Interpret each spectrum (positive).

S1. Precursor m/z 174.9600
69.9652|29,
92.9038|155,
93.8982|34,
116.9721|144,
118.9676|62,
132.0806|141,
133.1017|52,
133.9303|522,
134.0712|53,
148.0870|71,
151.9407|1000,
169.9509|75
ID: Likely inorganic or metal-containing ion. A better scan would help confirm this. Confidence 0.78. Retention time: 8.5 min.

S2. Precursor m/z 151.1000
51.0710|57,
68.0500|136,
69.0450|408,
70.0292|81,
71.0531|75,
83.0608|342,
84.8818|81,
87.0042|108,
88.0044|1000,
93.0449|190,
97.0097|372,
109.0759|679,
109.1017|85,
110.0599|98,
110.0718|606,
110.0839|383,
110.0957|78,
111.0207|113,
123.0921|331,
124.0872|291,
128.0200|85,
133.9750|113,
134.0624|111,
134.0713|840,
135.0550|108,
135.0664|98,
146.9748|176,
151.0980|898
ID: Ion formula probably C7H11N4+. Confidence 0.85. Retention time: 8.5 min.
Peak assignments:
68.0500: C4H6N+
69.0450: C3H5N2+
83.0608: C4H7N2+
93.0449: C5H5N2+
109.0759: C6H9N2+
110.0718: C5H8N3+
124.0872: C6H10N3+
134.0713: C7H8N3+
135.0664: C6H7N4+
151.0980: C7H11N4+ (precursor)

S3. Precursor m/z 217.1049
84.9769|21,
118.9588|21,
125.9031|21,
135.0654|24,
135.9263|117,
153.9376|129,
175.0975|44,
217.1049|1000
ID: Likely inorganic or metal-containing ion. A better scan would help confirm this. Confidence 0.78. Retention time: 8.5 min.

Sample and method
Organism or sample type: Mus musculus
MS platform: Q Exactive
Preparation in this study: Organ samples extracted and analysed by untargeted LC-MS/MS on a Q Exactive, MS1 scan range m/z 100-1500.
Sex: female
Study: ABX 3D Mouse Plates 22-28
